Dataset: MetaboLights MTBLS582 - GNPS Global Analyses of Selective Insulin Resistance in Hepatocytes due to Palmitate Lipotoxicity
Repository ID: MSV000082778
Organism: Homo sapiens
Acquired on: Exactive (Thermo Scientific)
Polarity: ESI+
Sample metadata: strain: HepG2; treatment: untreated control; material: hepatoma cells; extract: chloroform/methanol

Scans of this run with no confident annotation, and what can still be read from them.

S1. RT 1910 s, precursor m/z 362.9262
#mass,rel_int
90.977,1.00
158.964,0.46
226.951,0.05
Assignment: Probably not a sample metabolite as such: salt cluster ion, C5H5O10Na6+. Confidence 0.94.

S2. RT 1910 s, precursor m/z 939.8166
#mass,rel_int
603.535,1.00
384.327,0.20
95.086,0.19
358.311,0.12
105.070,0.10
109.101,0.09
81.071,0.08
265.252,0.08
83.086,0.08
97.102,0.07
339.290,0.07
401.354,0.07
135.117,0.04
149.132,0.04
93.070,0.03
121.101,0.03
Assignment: Fragments with one fitting formula: 109.101 C8H13+, 105.070 C8H9+, 97.102 C7H13+, 95.086 C7H11+, 83.086 C6H11+, 81.071 C6H9+.

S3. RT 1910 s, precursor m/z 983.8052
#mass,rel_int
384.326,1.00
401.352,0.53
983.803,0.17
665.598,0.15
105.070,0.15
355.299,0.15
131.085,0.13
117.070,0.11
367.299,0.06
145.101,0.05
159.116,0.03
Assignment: Ion formula probably C63H108NaO6+.
Fragment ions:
  105.070 C8H9+
  117.070 C9H9+
  131.085 C10H11+
  145.101 C11H13+
  355.299 C23H40NaO+
  367.299 C24H40NaO+
  983.803 C63H108NaO6+ (precursor)

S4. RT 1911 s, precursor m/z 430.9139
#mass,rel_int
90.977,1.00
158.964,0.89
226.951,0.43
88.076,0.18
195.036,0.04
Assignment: Probably not a sample metabolite as such: salt cluster ion, C6H6O12Na7+. Confidence 0.84.

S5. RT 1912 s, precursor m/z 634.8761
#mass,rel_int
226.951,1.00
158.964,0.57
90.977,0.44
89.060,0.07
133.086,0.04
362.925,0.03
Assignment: Likely inorganic or metal-containing ion. Confidence 0.80.

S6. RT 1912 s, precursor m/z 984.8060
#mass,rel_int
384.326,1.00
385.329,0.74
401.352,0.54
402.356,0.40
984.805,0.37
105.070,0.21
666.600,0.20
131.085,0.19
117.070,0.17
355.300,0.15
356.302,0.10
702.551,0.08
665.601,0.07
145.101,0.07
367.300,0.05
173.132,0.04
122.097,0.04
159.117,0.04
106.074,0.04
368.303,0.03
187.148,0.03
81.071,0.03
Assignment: Fragments with one fitting formula: 117.070 C9H9+, 105.070 C8H9+.

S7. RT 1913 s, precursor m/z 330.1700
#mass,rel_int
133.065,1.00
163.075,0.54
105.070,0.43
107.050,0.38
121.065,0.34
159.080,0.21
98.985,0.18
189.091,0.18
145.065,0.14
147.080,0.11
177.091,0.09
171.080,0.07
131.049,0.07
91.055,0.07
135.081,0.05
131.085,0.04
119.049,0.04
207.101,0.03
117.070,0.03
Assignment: Tentatively c1cc(OCC2CO2)ccc1Cc1ccc(OCC2CO2)cc1 or a related isomer (C19H20O4, [M+NH4]+). Confidence 0.57.
Fragment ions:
  91.055 C7H7+
  105.070 C8H9+
  107.050 C7H7O+
  121.065 C8H9O+
  131.049 C9H7O+
  131.085 C10H11+
  133.065 C9H9O+
  135.081 C9H11O+
  145.065 C10H9O+
  147.080 C10H11O+
  159.080 C11H11O+
  163.075 C10H11O2+
  171.080 C12H11O+
  177.091 C11H13O2+
  189.091 C12H13O2+
Possible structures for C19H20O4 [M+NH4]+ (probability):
  c1cc(OCC2CO2)ccc1Cc1ccc(OCC2CO2)cc1 18%
  c1ccc(OCC2CO2)c(Cc2ccccc2OCC2CO2)c1 12%
  c1ccc(OCC2CO2)c(Cc2ccc(OCC3CO3)cc2)c1 7%
  other 63%

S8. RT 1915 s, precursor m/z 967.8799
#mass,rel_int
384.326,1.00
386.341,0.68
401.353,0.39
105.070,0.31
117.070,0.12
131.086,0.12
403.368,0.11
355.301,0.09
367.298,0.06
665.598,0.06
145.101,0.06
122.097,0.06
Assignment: Fragments with one fitting formula: 131.086 C10H11+, 122.097 C8H12N+, 117.070 C9H9+, 105.070 C8H9+.

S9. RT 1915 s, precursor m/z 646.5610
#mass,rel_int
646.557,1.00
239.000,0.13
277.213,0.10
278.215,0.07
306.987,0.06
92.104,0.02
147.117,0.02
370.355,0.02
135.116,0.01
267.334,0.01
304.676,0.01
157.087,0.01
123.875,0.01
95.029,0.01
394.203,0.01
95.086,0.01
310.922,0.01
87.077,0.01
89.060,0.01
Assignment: Fragments with one fitting formula: 95.086 C7H11+, 89.060 C4H9O2+.

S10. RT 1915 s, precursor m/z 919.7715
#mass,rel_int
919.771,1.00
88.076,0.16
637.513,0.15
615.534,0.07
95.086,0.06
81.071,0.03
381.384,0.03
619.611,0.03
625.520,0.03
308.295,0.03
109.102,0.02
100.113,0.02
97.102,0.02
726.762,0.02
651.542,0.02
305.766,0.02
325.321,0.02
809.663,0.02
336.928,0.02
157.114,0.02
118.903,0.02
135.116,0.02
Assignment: Ion formula C58H104NaO6+; adduct and structure open. This ion alone may not settle the call.

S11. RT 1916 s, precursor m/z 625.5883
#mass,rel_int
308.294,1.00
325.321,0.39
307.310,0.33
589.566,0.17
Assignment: Ion formula C38H77N2O4+; adduct and structure open.

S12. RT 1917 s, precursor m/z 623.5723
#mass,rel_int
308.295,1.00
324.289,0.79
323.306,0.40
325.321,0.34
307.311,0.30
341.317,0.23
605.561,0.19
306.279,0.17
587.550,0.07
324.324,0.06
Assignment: Ion C38H75N2O4+, likely [M+H]+ of C38H74N2O4; structure open.

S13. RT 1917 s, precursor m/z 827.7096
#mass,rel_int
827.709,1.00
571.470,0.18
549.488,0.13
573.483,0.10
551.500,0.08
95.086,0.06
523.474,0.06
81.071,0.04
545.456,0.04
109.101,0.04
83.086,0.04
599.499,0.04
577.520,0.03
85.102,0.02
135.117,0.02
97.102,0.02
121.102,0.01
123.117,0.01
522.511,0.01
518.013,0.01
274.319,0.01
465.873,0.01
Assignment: Ion formula probably C51H96NaO6+. Class: Glycerolipids. Confidence 0.84.
Fragment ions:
  81.071 C6H9+
  83.086 C6H11+
  85.102 C6H13+
  95.086 C7H11+
  97.102 C7H13+
  109.101 C8H13+
  121.102 C9H13+
  123.117 C9H15+
  135.117 C10H15+
  523.474 C33H63O4+
  545.456 C33H62NaO4+
  549.488 C33H66NaO4+
  827.709 C51H96NaO6+ (precursor)

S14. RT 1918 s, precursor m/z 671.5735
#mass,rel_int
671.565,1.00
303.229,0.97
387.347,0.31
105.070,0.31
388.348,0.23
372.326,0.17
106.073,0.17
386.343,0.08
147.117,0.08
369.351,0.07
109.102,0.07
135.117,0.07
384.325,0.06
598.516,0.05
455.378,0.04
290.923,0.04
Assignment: Fragments with one fitting formula: 109.102 C8H13+, 105.070 C8H9+.

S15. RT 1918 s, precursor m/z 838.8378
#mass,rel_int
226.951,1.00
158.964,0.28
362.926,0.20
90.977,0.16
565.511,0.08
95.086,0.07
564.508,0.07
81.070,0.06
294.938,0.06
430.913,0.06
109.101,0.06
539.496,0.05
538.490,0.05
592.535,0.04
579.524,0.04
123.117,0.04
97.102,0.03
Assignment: Probably not a sample metabolite as such: salt cluster ion, C12O12F18Na7+. Confidence 0.82.

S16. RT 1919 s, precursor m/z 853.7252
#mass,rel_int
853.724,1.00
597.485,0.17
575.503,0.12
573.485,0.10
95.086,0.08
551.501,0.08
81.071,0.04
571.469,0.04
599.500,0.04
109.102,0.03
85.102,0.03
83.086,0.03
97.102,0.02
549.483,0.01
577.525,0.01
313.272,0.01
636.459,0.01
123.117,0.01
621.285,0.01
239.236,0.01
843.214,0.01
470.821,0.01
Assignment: Ion formula C53H98NaO6+; adduct and structure open.

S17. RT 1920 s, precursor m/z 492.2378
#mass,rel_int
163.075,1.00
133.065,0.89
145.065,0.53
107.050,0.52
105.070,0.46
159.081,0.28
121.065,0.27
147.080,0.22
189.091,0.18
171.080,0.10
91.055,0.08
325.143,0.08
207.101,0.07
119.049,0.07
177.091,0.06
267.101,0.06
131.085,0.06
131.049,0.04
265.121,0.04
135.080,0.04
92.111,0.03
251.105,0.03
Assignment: Ion C29H34NO6+, likely [M+NH4]+ of C29H30O6; structure open. Confidence 0.98.
Fragment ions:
  91.055 C7H7+
  105.070 C8H9+
  107.050 C7H7O+
  119.049 C8H7O+
  121.065 C8H9O+
  131.049 C9H7O+
  133.065 C9H9O+
  145.065 C10H9O+
  147.080 C10H11O+
  159.081 C11H11O+
  163.075 C10H11O2+
  171.080 C12H11O+
  177.091 C11H13O2+
  189.091 C12H13O2+
  207.101 C12H15O3+
Possible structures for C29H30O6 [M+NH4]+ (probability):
  c1ccc(OCC2CO2)c(Cc2cccc(Cc3ccccc3OCC3CO3)c2OCC2CO2)c1 9%
  CC(c1ccc(OCC2CO2)cc1)(c1ccc(OCC2CO2)cc1)c1ccc(OCC2CO2)cc1 6%
  c1cc(OCC2CO2)ccc1Cc1ccc(Cc2ccc(OCC3CO3)cc2)c(OCC2CO2)c1 4%
  other 81%

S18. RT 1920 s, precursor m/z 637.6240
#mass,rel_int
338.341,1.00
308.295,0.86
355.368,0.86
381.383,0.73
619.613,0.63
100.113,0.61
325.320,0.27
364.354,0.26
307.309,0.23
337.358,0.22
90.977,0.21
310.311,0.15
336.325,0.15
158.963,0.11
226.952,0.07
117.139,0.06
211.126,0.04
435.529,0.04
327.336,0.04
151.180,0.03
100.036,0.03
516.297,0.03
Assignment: Fragments with one fitting formula: 117.139 C6H17N2+, 100.113 C6H14N+.

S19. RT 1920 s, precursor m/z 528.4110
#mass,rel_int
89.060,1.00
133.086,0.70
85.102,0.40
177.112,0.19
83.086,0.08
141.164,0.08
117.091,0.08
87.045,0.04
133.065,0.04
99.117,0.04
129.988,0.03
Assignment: Tentatively CCCCCCCCCCOCCOCCOCCOCCOCCOCCOCCOCCO or a related isomer (C26H54O9, [M+NH4]+). Confidence 0.69.
Fragment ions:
  83.086 C6H11+
  85.102 C6H13+
  87.045 C4H7O2+
  89.060 C4H9O2+
  117.091 C6H13O2+
  133.086 C6H13O3+
  141.164 C10H21+
  177.112 C8H17O4+
Possible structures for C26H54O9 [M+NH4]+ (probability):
  CCCCCCCCCCOCCOCCOCCOCCOCCOCCOCCOCCO 69%
  other 31%

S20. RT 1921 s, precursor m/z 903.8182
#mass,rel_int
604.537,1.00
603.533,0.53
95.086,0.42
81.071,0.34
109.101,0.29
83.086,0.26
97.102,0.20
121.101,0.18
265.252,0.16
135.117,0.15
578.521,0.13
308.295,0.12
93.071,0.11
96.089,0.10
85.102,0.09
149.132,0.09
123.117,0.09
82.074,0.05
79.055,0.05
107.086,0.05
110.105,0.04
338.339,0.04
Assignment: Ion formula probably C57H108NO6+. The selected precursor is its M+1 isotope peak. Confidence 0.83.

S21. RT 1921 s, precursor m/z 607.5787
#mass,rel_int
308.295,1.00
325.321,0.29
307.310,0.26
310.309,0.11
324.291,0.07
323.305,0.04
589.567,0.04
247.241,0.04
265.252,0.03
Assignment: Ion C38H75N2O3+, likely [M+H]+ of C38H74N2O3; structure open.

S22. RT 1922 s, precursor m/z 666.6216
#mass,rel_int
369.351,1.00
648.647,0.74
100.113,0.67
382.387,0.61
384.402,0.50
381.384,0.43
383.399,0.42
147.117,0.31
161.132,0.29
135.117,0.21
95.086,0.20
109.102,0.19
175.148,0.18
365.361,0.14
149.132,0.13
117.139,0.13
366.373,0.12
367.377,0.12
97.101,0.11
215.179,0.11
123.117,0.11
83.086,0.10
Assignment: Ion formula probably C45H80NO2+.
